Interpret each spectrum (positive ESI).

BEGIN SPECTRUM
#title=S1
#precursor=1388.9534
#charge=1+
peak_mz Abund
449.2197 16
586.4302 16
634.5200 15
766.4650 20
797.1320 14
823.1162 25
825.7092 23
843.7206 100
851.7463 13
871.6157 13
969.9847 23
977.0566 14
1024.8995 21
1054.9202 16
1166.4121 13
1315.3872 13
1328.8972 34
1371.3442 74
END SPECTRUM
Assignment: Ion formula probably C75H140NO17P2+. Much of the strong signal is not assigned to this ion. Retention time: 64.5 min.

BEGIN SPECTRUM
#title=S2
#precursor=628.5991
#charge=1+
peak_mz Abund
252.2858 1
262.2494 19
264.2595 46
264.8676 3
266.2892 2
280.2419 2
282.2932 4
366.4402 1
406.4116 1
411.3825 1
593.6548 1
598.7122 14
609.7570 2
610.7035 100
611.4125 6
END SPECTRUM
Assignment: Ion formula C42H78NO2+; adduct and structure open. This scan alone may not settle the call. Much of the strong signal is not assigned to this ion. Retention time: 62.9 min.

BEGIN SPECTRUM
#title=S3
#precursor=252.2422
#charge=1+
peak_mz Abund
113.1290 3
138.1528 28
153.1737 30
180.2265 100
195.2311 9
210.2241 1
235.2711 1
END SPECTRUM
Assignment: Ion formula C15H30N3+; adduct and structure open. This scan alone may not settle the call. Much of the strong signal is not assigned to this ion. Retention time: 65.2 min.

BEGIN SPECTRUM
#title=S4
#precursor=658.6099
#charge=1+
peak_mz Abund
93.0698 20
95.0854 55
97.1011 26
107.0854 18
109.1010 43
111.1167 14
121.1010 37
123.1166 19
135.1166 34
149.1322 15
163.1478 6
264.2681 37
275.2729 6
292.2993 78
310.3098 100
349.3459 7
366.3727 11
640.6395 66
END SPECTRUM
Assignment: Small ions: 163.1478 C12H19+, 149.1322 C11H17+, 135.1166 C10H15+, 123.1166 C9H15+, 121.1010 C9H13+, 111.1167 C8H15+, 109.1010 C8H13+, 107.0854 C8H11+, 97.1011 C7H13+, 95.0854 C7H11+, 93.0698 C7H9+. Formula: undetermined. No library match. Retention time: 65.5 min.

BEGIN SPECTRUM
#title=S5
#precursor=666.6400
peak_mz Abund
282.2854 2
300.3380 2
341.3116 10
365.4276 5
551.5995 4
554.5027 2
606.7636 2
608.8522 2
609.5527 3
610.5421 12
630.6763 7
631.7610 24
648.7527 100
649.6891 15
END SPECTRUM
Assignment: Likely inorganic or metal-containing ion. Retention time: 65.3 min.

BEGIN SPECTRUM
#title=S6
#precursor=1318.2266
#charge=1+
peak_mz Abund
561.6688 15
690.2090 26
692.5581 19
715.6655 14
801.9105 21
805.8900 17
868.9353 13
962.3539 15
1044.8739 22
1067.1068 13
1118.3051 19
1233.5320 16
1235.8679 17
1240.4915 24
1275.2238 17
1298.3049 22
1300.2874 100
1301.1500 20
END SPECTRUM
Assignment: Ion formula probably C84H162N2NaO6+. Another ion of the same compound would help confirm this. Much of the strong signal is not assigned to this ion. Retention time: 64.5 min.

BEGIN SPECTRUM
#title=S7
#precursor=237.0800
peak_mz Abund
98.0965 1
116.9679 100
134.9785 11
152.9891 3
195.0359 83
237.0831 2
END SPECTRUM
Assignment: Reads as calcium adduct ion (CaC8H21O3S+). Retention time: 63.0 min.

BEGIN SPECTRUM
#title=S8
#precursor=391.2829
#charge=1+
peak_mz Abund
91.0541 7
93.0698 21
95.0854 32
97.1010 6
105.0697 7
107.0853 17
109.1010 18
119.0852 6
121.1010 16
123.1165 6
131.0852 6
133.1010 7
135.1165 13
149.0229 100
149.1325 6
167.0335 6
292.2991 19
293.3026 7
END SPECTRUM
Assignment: Likely formula C24H38O4 ([M+H]+, ion C24H39O4+). Retention time: 62.7 min.
Peak formulas, by exact mass: 167.0335 C8H7O4+ | 149.1325 C11H17+ | 149.0229 C8H5O3+ | 135.1165 C10H15+ | 133.1010 C10H13+ | 131.0852 C10H11+ | 123.1165 C9H15+ | 121.1010 C9H13+ | 119.0852 C9H11+ | 109.1010 C8H13+ | 107.0853 C8H11+ | 105.0697 C8H9+ | 97.1010 C7H13+ | 95.0854 C7H11+ | 93.0698 C7H9+ | 91.0541 C7H7+

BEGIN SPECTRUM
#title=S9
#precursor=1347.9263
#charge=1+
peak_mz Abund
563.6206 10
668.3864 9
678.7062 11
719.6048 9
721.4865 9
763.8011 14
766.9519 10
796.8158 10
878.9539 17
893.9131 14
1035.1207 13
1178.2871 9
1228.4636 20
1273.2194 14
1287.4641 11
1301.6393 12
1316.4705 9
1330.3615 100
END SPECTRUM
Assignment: Ion formula probably C71H138NaO17P2+. Much of the strong signal is not assigned to this ion. Retention time: 65.5 min.

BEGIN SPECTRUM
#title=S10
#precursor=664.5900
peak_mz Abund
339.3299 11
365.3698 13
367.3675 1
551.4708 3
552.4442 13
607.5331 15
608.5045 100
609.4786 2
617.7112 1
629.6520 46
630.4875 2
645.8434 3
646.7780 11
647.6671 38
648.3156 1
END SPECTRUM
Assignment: Likely inorganic or metal-containing ion. Retention time: 62.8 min.

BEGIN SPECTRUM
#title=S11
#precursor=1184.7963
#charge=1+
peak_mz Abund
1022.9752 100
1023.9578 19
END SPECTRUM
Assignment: Ion formula probably C62H115NNaO18+. This scan alone may not settle the call. Retention time: 62.2 min.

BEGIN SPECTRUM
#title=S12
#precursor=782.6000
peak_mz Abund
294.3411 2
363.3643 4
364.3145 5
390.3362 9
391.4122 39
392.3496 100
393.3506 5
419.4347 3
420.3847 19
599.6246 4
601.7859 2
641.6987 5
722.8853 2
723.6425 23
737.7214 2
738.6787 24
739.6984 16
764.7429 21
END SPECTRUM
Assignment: Ion formula C45H85NO7P+; adduct and structure open. This scan alone may not settle the call. Retention time: 63.4 min.

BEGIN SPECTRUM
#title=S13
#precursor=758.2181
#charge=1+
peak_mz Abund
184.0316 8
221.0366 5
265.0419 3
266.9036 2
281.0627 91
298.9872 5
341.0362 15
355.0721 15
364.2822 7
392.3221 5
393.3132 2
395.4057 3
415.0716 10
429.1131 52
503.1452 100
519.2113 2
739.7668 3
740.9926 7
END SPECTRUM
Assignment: Likely siloxane background ion. This scan alone may not settle the call. Retention time: 64.2 min.

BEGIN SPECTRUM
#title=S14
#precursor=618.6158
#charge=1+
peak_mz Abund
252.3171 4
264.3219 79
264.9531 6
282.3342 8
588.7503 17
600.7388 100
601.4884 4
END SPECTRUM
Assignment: Ion formula C41H80NO2+; adduct and structure open. This scan alone may not settle the call. Much of the strong signal is not assigned to this ion. Retention time: 65.3 min.

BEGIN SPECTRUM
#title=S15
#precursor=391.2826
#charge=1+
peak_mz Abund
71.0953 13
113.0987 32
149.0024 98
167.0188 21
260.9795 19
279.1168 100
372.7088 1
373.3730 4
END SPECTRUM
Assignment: Ion formula probably C24H39O4+. Much of the strong signal is not assigned to this ion. Retention time: 64.8 min.

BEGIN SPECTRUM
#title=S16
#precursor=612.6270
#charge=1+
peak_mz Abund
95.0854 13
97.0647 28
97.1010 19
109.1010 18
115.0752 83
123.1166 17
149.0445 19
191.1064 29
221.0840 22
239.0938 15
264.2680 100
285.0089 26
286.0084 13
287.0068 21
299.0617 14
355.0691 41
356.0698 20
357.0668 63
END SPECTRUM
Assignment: Small ions: 123.1166 C9H15+, 115.0752 C6H11O2+, 109.1010 C8H13+, 97.1010 C7H13+, 97.0647 C6H9O+, 95.0854 C7H11+. Formula: undetermined. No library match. Retention time: 65.4 min.

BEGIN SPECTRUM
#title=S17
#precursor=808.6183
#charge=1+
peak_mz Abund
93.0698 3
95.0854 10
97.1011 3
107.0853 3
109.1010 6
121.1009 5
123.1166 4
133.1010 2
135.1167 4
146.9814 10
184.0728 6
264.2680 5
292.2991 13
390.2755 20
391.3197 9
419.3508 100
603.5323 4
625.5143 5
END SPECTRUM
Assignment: Ion formula probably C47H87NO7P+. Likely class: Glycerophospholipids. Retention time: 62.5 min.
Peak formulas, by exact mass: 625.5143 C34H74O7P+ | 419.3508 C27H47O3+ | 391.3197 C25H43O3+ | 390.2755 C20H41NO4P+ | 292.2991 C20H38N+ | 264.2680 C18H34N+ | 184.0728 C5H15NO4P+ | 121.1009 C9H13+ | 109.1010 C8H13+ | 95.0854 C7H11+

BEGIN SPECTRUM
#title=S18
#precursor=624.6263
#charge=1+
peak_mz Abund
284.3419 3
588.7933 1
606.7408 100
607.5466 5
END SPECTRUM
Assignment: Ion formula probably C40H82NO3+. Much of the strong signal is not assigned to this ion. Retention time: 65.0 min.

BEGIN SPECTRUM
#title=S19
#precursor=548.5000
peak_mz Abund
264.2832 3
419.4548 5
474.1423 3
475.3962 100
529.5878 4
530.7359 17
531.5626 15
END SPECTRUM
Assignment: Ion formula probably C35H66NO3+. This scan alone may not settle the call. Much of the strong signal is not assigned to this ion. Retention time: 63.0 min.

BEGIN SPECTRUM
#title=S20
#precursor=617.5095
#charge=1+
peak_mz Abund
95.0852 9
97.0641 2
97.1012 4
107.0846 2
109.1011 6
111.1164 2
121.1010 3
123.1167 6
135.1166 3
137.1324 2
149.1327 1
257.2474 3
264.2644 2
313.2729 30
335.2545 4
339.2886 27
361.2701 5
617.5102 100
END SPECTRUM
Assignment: Ion formula probably C37H70NaO5+. Retention time: 62.0 min.
Peak formulas, by exact mass: 617.5102 precursor | 361.2701 C21H38NaO3+ | 339.2886 C21H39O3+ | 335.2545 C19H36NaO3+ | 313.2729 C19H37O3+ | 257.2474 C16H33O2+ | 149.1327 C11H17+ | 137.1324 C10H17+ | 135.1166 C10H15+ | 123.1167 C9H15+ | 121.1010 C9H13+ | 111.1164 C8H15+ | 109.1011 C8H13+ | 107.0846 C8H11+ | 97.1012 C7H13+ | 97.0641 C6H9O+ | 95.0852 C7H11+

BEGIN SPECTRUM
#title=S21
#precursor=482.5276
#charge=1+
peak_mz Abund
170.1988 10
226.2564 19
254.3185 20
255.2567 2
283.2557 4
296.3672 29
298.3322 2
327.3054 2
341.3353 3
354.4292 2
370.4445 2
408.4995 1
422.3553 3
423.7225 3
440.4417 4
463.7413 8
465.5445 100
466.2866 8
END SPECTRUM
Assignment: Ion formula C32H68NO+; adduct and structure open. This scan alone may not settle the call. Much of the strong signal is not assigned to this ion. Retention time: 62.9 min.

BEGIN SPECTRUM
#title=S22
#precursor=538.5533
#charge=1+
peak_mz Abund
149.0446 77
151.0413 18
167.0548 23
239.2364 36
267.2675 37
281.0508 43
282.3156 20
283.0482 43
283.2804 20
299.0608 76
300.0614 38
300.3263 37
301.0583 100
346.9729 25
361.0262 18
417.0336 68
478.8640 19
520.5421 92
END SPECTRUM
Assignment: Losses from the precursor: H2O to 520.5421. Formula: undetermined. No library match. Retention time: 63.0 min.

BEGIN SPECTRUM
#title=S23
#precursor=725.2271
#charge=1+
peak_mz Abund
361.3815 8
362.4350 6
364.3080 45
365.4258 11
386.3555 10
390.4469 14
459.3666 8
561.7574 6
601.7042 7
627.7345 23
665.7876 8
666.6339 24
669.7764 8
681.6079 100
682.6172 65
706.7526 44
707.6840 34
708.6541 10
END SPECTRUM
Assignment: Ion formula probably C33H41O18+. Much of the strong signal is not assigned to this ion. Retention time: 62.0 min.

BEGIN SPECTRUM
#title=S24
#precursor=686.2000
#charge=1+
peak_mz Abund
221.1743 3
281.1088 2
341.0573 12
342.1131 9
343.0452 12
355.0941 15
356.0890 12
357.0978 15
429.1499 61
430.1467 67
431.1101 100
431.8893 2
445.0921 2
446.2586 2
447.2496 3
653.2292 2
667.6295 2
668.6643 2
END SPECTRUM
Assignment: Likely siloxane background ion. This scan alone may not settle the call. Retention time: 61.9 min.

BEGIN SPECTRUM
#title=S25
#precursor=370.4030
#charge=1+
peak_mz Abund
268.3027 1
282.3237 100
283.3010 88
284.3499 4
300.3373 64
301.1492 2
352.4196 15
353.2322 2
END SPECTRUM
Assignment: Ion formula C24H52NO+; adduct and structure open. This scan alone may not settle the call. Retention time: 64.5 min.

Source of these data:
Organism or sample type: Homo sapiens
Instrument: LTQ Orbitrap Velos
Run details: treatment: mock infection; time: 48 h; material: primary human airway epithelial cells; extract: MPLEx chloroform/methanol, organic phase; method: lipidomics, positive mode, LTQ Orbitrap Velos, HSS T3 column
Study: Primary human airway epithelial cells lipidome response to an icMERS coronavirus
